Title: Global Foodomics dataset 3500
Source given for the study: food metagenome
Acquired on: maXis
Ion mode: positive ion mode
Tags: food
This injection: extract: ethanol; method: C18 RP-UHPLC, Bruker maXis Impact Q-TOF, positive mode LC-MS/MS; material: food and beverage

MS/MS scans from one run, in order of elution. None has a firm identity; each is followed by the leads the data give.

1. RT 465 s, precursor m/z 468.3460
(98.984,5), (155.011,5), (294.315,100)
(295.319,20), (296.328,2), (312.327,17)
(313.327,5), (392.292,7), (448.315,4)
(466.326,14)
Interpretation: Probably LPE O-18:0, C23H50NO6P, as [M+H]+. Confidence 0.89.
Assigned peaks: m/z 98.984 H4O4P+; m/z 155.011 C3H8O5P+; m/z 294.315 C20H40N+; m/z 312.327 C20H42NO+; m/z 392.292 C20H43NO4P+

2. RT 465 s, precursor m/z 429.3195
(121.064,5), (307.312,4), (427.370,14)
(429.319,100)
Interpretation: Best ion formula, uncertain: C24H45O6+. A better scan would help confirm this.

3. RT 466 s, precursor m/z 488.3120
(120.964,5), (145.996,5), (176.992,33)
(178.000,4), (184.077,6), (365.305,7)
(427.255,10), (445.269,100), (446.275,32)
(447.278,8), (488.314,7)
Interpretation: Probably LPE O-18:1, C23H48NO6P, as [M+Na]+. Confidence 0.71.
Assigned peaks: m/z 176.992 C3H7NaO5P+; m/z 445.269 C21H43NaO6P+; m/z 488.314 C23H48NNaO6P+ (precursor)

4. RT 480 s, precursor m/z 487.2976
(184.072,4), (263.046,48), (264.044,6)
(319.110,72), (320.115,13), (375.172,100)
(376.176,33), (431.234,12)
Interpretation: Tentatively CC(C)(C)c1cc2c(c(C(C)(C)C)c1)OP(=O)(O)Oc1c(cc(C(C)(C)C)cc1C(C)(C)C)C2 (C29H43O4P, [M+H]+). Class: Organic phosphoric acids and derivatives. Confidence 0.53.
Chance of each structure for C29H43O4P [M+H]+: CC(C)(C)c1cc2c(c(C(C)(C)C)c1)OP(=O)(O)Oc1c(cc(C(C)(C)C)cc1C(C)(C)C)C2 (53%); CC(C)(C)c1ccc2c(C(C)(C)C)c1Cc1c(C(C)(C)C)ccc(c1C(C)(C)C)OP(=O)(O)O2 (4%); COP1(=O)Oc2c(cc(C(C)(C)C)cc2C(C)(C)C)-c2cc(C(C)(C)C)cc(C(C)(C)C)c2O1 (4%); CC(C)(C)c1cc2c(c(C(C)(C)C)c1)Cc1c(cc(C(C)(C)C)cc1C(C)(C)C)OP(=O)(O)O2 (4%); none of these (35%)
Assigned peaks: m/z 263.046 C13H12O4P+; m/z 375.172 C21H28O4P+; m/z 431.234 C25H36O4P+

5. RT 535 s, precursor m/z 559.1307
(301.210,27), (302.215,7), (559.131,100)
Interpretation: Reads as siloxane background ion. A better scan would help confirm this. Confidence 0.93.

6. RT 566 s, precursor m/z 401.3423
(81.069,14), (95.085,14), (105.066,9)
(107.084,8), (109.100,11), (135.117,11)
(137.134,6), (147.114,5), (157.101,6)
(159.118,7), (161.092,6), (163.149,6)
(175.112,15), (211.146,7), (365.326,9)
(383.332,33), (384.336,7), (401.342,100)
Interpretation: Composition C27H45O2+; not identified further. A better scan would help confirm this.

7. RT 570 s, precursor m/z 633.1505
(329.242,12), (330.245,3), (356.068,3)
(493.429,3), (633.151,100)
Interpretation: Reads as siloxane background ion. A better scan would help confirm this. Confidence 0.93.

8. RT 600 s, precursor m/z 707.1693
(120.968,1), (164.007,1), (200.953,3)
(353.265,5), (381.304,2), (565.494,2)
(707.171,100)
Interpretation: Reads as siloxane background ion. A better scan would help confirm this. Confidence 0.93.
